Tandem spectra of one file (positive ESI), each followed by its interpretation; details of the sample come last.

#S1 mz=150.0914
strong (>30%): 150.0912 [C9H12NO+ precursor]
medium (5-30%): 80.9454 105.0701 [C8H9+] 105.9633 107.0733 [C7H9N+•] 116.9664 122.0968 [C8H12N+] 132.1018 139.9824
weak (<5%): 70.0654 [C4H8N+] 73.0471 88.0761 91.0544 [C7H7+] 135.0680 [C8H9NO+•]
-> Likely formula C9H11NO ([M+H]+, ion C9H12NO+). Observed at 6.1 min.

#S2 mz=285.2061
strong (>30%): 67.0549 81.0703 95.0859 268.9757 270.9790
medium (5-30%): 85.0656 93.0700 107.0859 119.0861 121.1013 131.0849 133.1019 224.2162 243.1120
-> Tentative composition C16H29O4+. Observed at 6.1 min.

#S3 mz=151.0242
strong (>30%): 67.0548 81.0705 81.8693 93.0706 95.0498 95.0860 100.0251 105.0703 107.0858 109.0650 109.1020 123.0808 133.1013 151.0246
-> Tentative composition C4H7O6+. Possibly formed in the source. Much of the strong signal is not assigned to this ion. Observed at 6.2 min.

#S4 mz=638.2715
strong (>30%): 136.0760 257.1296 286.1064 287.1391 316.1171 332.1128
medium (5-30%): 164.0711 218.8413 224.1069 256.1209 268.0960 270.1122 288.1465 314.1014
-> By mass alone: 136.0760 C8H10NO+. Commonly read as 136.0760 (tyrosine immonium), though other structures fit. Observed at 6.2 min.

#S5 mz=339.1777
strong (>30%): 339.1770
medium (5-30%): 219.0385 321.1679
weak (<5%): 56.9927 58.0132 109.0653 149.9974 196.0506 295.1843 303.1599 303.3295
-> Tentative composition C16H28NaO6+. Observed at 6.4 min.

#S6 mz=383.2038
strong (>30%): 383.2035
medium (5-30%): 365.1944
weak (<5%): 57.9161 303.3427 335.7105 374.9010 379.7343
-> Tentative formulas, best first: C24H31O2S+ (32% of fragment height); C18H32NaO7+ (32% of fragment height). Losses from the precursor: H2O to 365.1944. Observed at 6.4 min.

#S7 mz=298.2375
strong (>30%): 74.0970 [C4H12N+]
medium (5-30%): 57.0704 [C4H9+] 224.2264 284.0304
weak (<5%): 67.9288 140.0758 220.1414 262.1525
-> Likely formula C17H31NO3 ([M+H]+, ion C17H32NO3+). Observed at 6.4 min.

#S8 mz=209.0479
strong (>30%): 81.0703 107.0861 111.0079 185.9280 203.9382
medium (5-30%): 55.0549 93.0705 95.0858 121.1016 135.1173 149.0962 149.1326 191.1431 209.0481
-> Likely inorganic or metal-containing ion. This scan alone may not settle the call. Observed at 6.4 min.

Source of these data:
Organism: Nostoc sp. PCC 7120
Instrument: Q Exactive HF
Material: culture supernatant (SPE)
Method: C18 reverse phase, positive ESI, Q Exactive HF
Extract: solid-phase extraction of supernatant
Data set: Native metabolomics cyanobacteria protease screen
